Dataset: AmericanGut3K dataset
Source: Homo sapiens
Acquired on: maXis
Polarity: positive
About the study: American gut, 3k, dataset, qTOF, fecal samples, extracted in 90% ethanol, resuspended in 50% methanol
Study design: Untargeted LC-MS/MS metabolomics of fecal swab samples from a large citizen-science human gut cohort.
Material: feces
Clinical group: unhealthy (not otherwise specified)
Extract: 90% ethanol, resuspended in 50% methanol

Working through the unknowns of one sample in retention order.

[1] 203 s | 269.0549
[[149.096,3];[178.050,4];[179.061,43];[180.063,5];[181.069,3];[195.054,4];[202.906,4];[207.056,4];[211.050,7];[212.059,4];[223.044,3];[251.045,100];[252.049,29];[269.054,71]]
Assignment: Tentatively Phenazine-1,6-dicarboxylic acid, O=C(O)c1cccc2nc3c(C(=O)O)cccc3nc12 (C14H8N2O4, [M+H]+). Class: Diazanaphthalenes. This scan alone may not settle the call.
Annotated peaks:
- m/z 269.054 C14H9N2O4+ precursor
- m/z 211.050 C12H7N2O2+ (C2H2O2 lost)
- m/z 195.054 C12H7N2O+ (C2H2O3 lost)
Candidates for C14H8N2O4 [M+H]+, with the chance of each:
- Phenazine-1,6-dicarboxylic acid, O=C(O)c1cccc2nc3c(C(=O)O)cccc3nc12 64%
- none of these 36%

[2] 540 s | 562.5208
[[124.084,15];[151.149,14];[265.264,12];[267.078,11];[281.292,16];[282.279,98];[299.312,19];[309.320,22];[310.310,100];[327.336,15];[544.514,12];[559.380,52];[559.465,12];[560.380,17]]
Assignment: Ion formula probably C36H68NO3+. This scan alone may not settle the call.

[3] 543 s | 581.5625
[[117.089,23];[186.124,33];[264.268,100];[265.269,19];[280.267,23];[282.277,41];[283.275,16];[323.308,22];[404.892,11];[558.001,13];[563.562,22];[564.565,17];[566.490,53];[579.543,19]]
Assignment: A weak lead: Cer 36:2;O2, C36H69NO3, [M+NH4]+.

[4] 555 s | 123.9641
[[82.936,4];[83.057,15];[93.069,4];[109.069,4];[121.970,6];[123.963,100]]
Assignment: Reads as inorganic or metal-containing ion. This scan alone may not settle the call.

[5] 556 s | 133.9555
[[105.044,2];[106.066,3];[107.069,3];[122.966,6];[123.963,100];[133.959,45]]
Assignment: Reads as inorganic or metal-containing ion. This scan alone may not settle the call.

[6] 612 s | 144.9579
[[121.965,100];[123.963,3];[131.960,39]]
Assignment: Reads as inorganic or metal-containing ion.
